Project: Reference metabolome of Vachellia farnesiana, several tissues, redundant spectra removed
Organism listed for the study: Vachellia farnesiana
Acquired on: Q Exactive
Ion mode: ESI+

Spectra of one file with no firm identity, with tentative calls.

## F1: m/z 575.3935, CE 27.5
vs, > 60 %	67.0550 [C5H7+], 79.0548 [C6H7+], 81.0704 [C6H9+], 91.0547 [C7H7+], 93.0703 [C7H9+], 95.0859 [C7H11+], 105.0702 [C8H9+], 525.3567 [C33H49O5+ loss of CH6O2], 543.3671 [C33H51O6+ loss of CH4O]
s, 25–60 %	55.0550 [C4H7+], 69.0706 [C5H9+], 107.0857 [C8H11+], 109.1015 [C8H13+], 117.0701 [C9H9+], 119.0857 [C9H11+], 121.1011 [C9H13+], 129.0699 [C10H9+], 131.0854 [C10H11+], 133.1012 [C10H13+], 143.0854 [C11H11+], 145.1012 [C11H13+], 159.1166 [C12H15+], 517.3517 [C31H49O6+ loss of C3H6O], 575.3986 [precursor]
m, 5–25 %	83.0861 [C6H11+], 97.1016 [C7H13+], 157.1013 [C12H13+], 433.3094
-> C34H55O7+; most likely C34H54O7 as [M+H]+. No structure assigned. (p = 0.76)

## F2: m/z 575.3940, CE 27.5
vs, > 60 %	67.0551 [C5H7+], 79.0549 [C6H7+], 81.0705 [C6H9+], 91.0548 [C7H7+], 93.0704 [C7H9+], 95.0860 [C7H11+], 105.0703 [C8H9+]
s, 25–60 %	55.0551 [C4H7+], 69.0707 [C5H9+], 95.0496 [C6H7O+], 107.0859 [C8H11+], 109.1015 [C8H13+], 117.0702 [C9H9+], 119.0858 [C9H11+], 121.1014 [C9H13+], 131.0857 [C10H11+], 133.1013 [C10H13+], 145.1010 [C11H13+], 147.1167 [C11H15+], 159.1169 [C12H15+], 259.2061 [C18H27O+], 525.3575 [C33H49O5+ loss of CH6O2], 543.3659
m, 5–25 %	83.0861 [C6H11+], 129.0699 [C10H9+], 157.1010 [C12H13+], 275.2014 [C18H27O2+], 299.1488 [C15H23O6+]
-> C34H55O7+; most likely C34H54O7 as [M+H]+. No structure assigned. (p = 0.75)

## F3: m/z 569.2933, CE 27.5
vs, > 60 %	569.2924 [precursor]
w, ≤ 5 %	55.0551 [C4H7+], 67.0551 [C5H7+], 71.0507, 81.0706 [C6H9+], 85.0291 [C4H5O2+], 91.0546 [C7H7+], 203.0529 [C6H12NaO6+], 253.1286 [C10H21O7+], 259.0792 [C9H16NaO7+], 271.1391 [C10H23O8+], 331.0988, 407.2407 [C21H36NaO6+ loss of C6H10O5], 457.2049 [C20H34NaO10+ loss of C7H12O], 471.2207 [C21H36NaO10+ loss of C6H10O], 487.2144 [C21H36NaO11+ loss of C6H10], 551.1895, 563.9132
-> C27H46NaO11+; most likely C27H46O11 as [M+Na]+. No structure assigned. (p = 0.85)

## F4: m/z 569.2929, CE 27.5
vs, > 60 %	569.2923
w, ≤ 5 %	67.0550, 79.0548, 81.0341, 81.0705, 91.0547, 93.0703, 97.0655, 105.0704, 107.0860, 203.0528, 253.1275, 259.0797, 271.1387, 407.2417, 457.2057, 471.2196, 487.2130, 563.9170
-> Precursor loses C6H10O5 to 407.2417. Low-mass fragments fit 107.0860 C8H11+, 105.0704 C8H9+, 93.0703 C7H9+, 91.0547 C7H7+, 79.0548 C6H7+. Commonly read as 91.0547 (benzyl or tropylium), though other structures fit. Ranked ion formulas (unconfirmed): C27H46NaO11+ 0.45.

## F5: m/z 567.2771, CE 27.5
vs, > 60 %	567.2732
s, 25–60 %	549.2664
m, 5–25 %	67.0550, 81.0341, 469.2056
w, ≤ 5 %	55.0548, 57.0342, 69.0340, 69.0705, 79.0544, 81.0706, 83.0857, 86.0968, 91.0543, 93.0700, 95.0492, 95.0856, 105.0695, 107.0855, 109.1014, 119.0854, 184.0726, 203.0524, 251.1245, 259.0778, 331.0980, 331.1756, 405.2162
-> Precursor loses H2O to 549.2664. Low-mass fragments fit 119.0854 C9H11+, 109.1014 C8H13+, 105.0695 C8H9+, 95.0856 C7H11+, 95.0492 C6H7O+, 93.0700 C7H9+, 91.0543 C7H7+, 83.0857 C6H11+, 81.0341 C5H5O+, 79.0544 C6H7+, 69.0340 C4H5O+, 55.0548 C4H7+.

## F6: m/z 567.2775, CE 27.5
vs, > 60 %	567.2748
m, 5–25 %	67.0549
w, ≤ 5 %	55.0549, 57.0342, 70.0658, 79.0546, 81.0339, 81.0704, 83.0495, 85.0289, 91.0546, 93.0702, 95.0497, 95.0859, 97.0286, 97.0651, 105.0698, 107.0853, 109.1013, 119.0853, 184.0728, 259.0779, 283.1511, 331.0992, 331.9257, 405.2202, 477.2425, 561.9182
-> Low-mass fragments fit 119.0853 C9H11+, 109.1013 C8H13+, 107.0853 C8H11+, 105.0698 C8H9+, 97.0651 C6H9O+, 97.0286 C5H5O2+, 95.0859 C7H11+, 95.0497 C6H7O+, 93.0702 C7H9+, 91.0546 C7H7+, 85.0289 C4H5O2+, 83.0495 C5H7O+, 81.0704 C6H9+, 81.0339 C5H5O+, 79.0546 C6H7+. Commonly read as 91.0546 (benzyl or tropylium), though other structures fit.

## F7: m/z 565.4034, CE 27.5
vs, > 60 %	105.0701 [C8H9+], 119.0857 [C9H11+]
s, 25–60 %	81.0704 [C6H9+], 91.0546 [C7H7+], 93.0703 [C7H9+], 95.0860 [C7H11+], 107.0857 [C8H11+], 109.1016 [C8H13+], 121.1013 [C9H13+], 131.0855 [C10H11+], 133.1008 [C10H13+], 135.1164 [C10H15+], 143.0854 [C11H11+], 145.1010 [C11H13+], 157.1010 [C12H13+], 159.1167 [C12H15+], 183.1168 [C14H15+], 197.1327 [C15H17+], 273.1840, 299.2008 [C20H27O2+], 565.4020 [precursor]
m, 5–25 %	67.0549 [C5H7+], 69.0706 [C5H9+], 79.0548 [C6H7+], 147.1169 [C11H15+], 155.0853 [C12H11+], 175.1476 [C13H19+], 195.1167 [C15H15+]
-> Tentatively CC(C#CC1=C(C)CC(O)CC1(C)C)=CC=CC(C)=CC=CC=C(C)C=CC=C(C)C#CC1C(C)=CC(O)CC1(C)C or a related isomer (C40H52O2, [M+H]+). Likely class: Prenol lipids. (p = 0.51).
Ranked candidates: 0.05 violaxanthin, CC(C=CC=C(C)C=CC12OC1(C)CC(O)CC2(C)C)=CC=CC=C(C)C=CC=C(C)C=CC12OC1(C)CC(O)CC2(C)C as [M+H-2H2O]+; 0.05 CC(C#CC1=C(C)CC(O)CC1(C)C)=CC=CC(C)=CC=CC=C(C)C=CC=C(C)C#CC1C(C)=CC(O)CC1(C)C as [M+H]+; 0.90 something else

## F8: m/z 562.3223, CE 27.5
vs, > 60 %	81.0341 [C5H5O+], 267.1588 [C15H23O4+], 291.1953 [C18H27O3+], 365.2320 [C21H33O5+ loss of C6H15NO6]
s, 25–60 %	55.0551 [C4H7+], 67.0551 [C5H7+], 69.0706 [C5H9+], 79.0549 [C6H7+], 81.0705 [C6H9+], 91.0549 [C7H7+], 95.0496 [C6H7O+], 105.0702 [C8H9+], 193.1221 [C12H17O2+], 459.2727, 477.2846
m, 5–25 %	57.0343 [C3H5O+], 83.0861 [C6H11+], 93.0704 [C7H9+], 95.0860 [C7H11+], 97.0288 [C5H5O2+], 97.1018 [C7H13+], 107.0858 [C8H11+], 119.0857 [C9H11+], 147.1168 [C11H15+], 175.1117 [C12H15O+], 211.1333 [C12H19O3+], 223.1328 [C13H19O3+], 285.1698 [C15H25O5+]
-> C27H48NO11+; most likely C27H44O11 as [M+NH4]+. No structure assigned. (p = 0.85)

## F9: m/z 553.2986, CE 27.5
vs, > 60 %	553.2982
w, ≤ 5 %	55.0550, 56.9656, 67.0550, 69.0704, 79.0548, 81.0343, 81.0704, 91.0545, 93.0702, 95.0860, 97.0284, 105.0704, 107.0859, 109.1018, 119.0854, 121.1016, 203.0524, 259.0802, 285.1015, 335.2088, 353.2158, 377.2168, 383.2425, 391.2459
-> Precursor loses C6H10O5 to 391.2459. Low-mass fragments fit 121.1016 C9H13+, 119.0854 C9H11+, 109.1018 C8H13+, 107.0859 C8H11+, 105.0704 C8H9+, 97.0284 C5H5O2+, 95.0860 C7H11+, 93.0702 C7H9+, 91.0545 C7H7+, 81.0704 C6H9+, 69.0704 C5H9+. Commonly read as 91.0545 (benzyl or tropylium), though other structures fit.

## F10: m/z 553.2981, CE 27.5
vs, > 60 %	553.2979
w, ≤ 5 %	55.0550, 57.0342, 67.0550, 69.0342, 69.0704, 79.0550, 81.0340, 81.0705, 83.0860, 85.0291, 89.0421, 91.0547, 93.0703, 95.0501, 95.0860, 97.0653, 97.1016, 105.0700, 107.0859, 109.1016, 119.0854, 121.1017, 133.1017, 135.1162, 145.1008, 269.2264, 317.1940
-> Low-mass fragments fit 133.1017 C10H13+, 121.1017 C9H13+, 119.0854 C9H11+, 109.1016 C8H13+, 107.0859 C8H11+, 105.0700 C8H9+, 97.1016 C7H13+, 97.0653 C6H9O+, 95.0860 C7H11+, 93.0703 C7H9+, 91.0547 C7H7+, 83.0860 C6H11+, 81.0340 C5H5O+, 69.0704 C5H9+. Commonly read as 91.0547 (benzyl or tropylium), though other structures fit.

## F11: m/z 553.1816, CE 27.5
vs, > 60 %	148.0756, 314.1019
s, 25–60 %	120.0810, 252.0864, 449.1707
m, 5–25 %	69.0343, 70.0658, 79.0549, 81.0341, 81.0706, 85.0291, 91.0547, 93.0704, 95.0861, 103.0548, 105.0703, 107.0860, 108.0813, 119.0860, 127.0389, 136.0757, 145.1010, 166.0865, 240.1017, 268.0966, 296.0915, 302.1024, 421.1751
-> Low-mass fragments fit 166.0865 C9H12NO2+, 145.1010 C11H13+, 136.0757 C8H10NO+, 127.0389 C6H7O3+, 120.0810 C8H10N+, 119.0860 C9H11+, 108.0813 C7H10N+, 107.0860 C8H11+, 105.0703 C8H9+, 103.0548 C8H7+, 95.0861 C7H11+, 93.0704 C7H9+, 91.0547 C7H7+. Commonly read as 120.0810 (phenylalanine immonium), though other structures fit. Ranked ion formulas (unconfirmed): C28H29N2O10+ 0.40.

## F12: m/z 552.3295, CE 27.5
vs, > 60 %	184.0733 [C5H15NO4P+]
s, 25–60 %	86.0970 [C5H12N+]
m, 5–25 %	60.0816 [C3H10N+], 104.1074 [C5H14NO+], 125.0000 [C2H6O4P+]
w, ≤ 5 %	71.0737
-> A weak lead: PC 18:1;O, C26H50NO9P, [M+H]+. (p = 0.74)

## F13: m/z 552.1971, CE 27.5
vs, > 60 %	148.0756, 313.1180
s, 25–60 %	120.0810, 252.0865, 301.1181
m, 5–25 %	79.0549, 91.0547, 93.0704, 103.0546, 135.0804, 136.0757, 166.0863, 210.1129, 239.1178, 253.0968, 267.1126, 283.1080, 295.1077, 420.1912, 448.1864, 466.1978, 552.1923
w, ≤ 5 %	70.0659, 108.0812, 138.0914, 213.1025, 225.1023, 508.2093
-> Ranked ion formulas (unconfirmed): C28H30N3O9+ 0.60. If right, neutral C28H29N3O9, [M+H]+. If C28H30N3O9+: main product ions: 508.2093 C27H30N3O7+, 466.1978 C25H28N3O6+, 448.1864 C25H26N3O5+, 420.1912 C24H26N3O4+, 313.1180 C17H17N2O4+, 301.1181 C16H17N2O4+, 295.1077 C17H15N2O3+, 283.1080 C16H15N2O3+, 267.1126 C16H15N2O2+, 253.0968 C15H13N2O2+, 252.0865 C12H14NO5+, 239.1178 C15H15N2O+, 225.1023 C14H13N2O+, 210.1129 C11H16NO3+, 166.0863 C9H12NO2+, 148.0756 C9H10NO+, 138.0914 C8H12NO+, 136.0757 C8H10NO+, 135.0804 C9H11O+, 120.0810 C8H10N+, 108.0812 C7H10N+, 103.0546 C8H7+, 93.0704 C7H9+, 91.0547 C7H7+, 79.0549 C6H7+, 70.0659 C4H8N+.

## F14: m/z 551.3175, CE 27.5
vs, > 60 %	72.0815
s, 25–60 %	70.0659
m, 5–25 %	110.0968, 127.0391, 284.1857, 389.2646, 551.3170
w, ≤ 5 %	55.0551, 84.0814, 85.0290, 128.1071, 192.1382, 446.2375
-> Precursor loses C6H10O5 to 389.2646. Low-mass fragments fit 127.0391 C6H7O3+, 110.0968 C7H12N+.

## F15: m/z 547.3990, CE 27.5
vs, > 60 %	547.4020 [precursor]
s, 25–60 %	57.0707 [C4H9+], 67.0550 [C5H7+], 79.0549 [C6H7+], 81.0341 [C5H5O+], 81.0705 [C6H9+], 95.0497 [C6H7O+], 95.0860 [C7H11+], 123.0442 [C7H7O2+], 235.1328 [C14H19O3+]
m, 5–25 %	55.0550 [C4H7+], 69.0706 [C5H9+], 71.0863 [C5H11+], 83.0861 [C6H11+], 85.1018 [C6H13+], 91.0547 [C7H7+], 93.0704 [C7H9+], 105.0702 [C8H9+], 107.0498 [C7H7O+], 107.0858 [C8H11+], 109.1015 [C8H13+], 117.0699 [C9H9+], 119.0857 [C9H11+], 121.1013 [C9H13+], 145.1010 [C11H13+], 163.1121 [C11H15O+], 193.1221 [C12H17O2+], 211.1323 [C12H19O3+]
-> Ion formula probably C33H55O6+. (p = 0.85)

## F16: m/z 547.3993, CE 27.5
vs, > 60 %	67.0550 [C5H7+], 79.0549 [C6H7+], 81.0705 [C6H9+], 93.0704 [C7H9+], 95.0860 [C7H11+], 547.4013 [precursor]
s, 25–60 %	55.0551 [C4H7+], 69.0706 [C5H9+], 81.0341 [C5H5O+], 83.0861 [C6H11+], 91.0548 [C7H7+], 95.0496 [C6H7O+], 105.0703 [C8H9+], 107.0859 [C8H11+], 109.1014 [C8H13+], 119.0856 [C9H11+], 121.1013 [C9H13+], 135.1169 [C10H15+], 227.1277 [C12H19O4+], 267.1590 [C15H23O4+], 337.2735 [C21H37O3+], 529.3881 [C33H53O5+ loss of H2O]
m, 5–25 %	71.0499 [C4H7O+], 97.1017 [C7H13+], 131.0856 [C10H11+], 145.1013 [C11H13+], 163.1117 [C11H15O+], 455.3506
-> Ion formula probably C33H55O6+. (p = 0.85)

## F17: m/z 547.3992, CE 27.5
vs, > 60 %	67.0550 [C5H7+], 81.0705 [C6H9+], 547.3988 [precursor]
s, 25–60 %	55.0551 [C4H7+], 79.0549 [C6H7+], 81.0342 [C5H5O+], 83.0861 [C6H11+], 91.0548 [C7H7+], 93.0704 [C7H9+], 95.0495 [C6H7O+], 95.0860 [C7H11+], 105.0702 [C8H9+], 193.1224 [C12H17O2+], 211.1328 [C12H19O3+]
m, 5–25 %	69.0706 [C5H9+], 83.0498 [C5H7O+], 85.0290 [C4H5O2+], 97.1017 [C7H13+], 107.0859 [C8H11+], 109.1014 [C8H13+], 119.0858 [C9H11+], 121.1014 [C9H13+], 131.0856 [C10H11+], 133.1013 [C10H13+], 147.1166 [C11H15+], 267.1592 [C15H23O4+], 337.2740 [C21H37O3+], 529.3888 [C33H53O5+ loss of H2O]
-> Ion formula probably C33H55O6+. (p = 0.85)

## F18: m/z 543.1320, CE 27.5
vs, > 60 %	543.1320 [precursor]
m, 5–25 %	85.0290 [C4H5O2+], 381.0791 [C15H18NaO10+ loss of C6H10O5]
w, ≤ 5 %	56.9657, 61.0290 [C2H5O2+], 69.0341 [C4H5O+], 73.0290 [C3H5O2+], 97.0288 [C5H5O2+], 120.0533, 127.0388 [C6H7O3+], 132.9581, 145.0501 [C6H9O4+], 146.9964, 149.0123, 150.9695, 159.1670, 173.0291 [C3H9O8+], 277.0007, 401.0385
-> Ion formula probably C21H28NaO15+. (p = 0.76)

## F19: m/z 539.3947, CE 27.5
vs, > 60 %	209.1173 [C12H17O3+]
s, 25–60 %	81.0705 [C6H9+], 111.0444 [C6H7O2+], 283.1541 [C15H23O5+]
m, 5–25 %	55.0551 [C4H7+], 57.0342 [C3H5O+], 57.0707 [C4H9+], 67.0550 [C5H7+], 69.0706 [C5H9+], 71.0863 [C5H11+], 79.0548 [C6H7+], 83.0497 [C5H7O+], 83.0861 [C6H11+], 85.1017 [C6H13+], 91.0547 [C7H7+], 93.0704 [C7H9+], 95.0861 [C7H11+], 97.0292 [C5H5O2+], 97.1016 [C7H13+], 107.0857 [C8H11+], 109.1016 [C8H13+], 121.1013 [C9H13+], 145.1012 [C11H13+], 227.1277 [C12H19O4+], 239.2367 [C16H31O+], 313.2737 [C19H37O3+], 521.3853 [C31H53O6+ loss of H2O], 539.3934 [precursor]
-> Ion formula probably C31H55O7+.
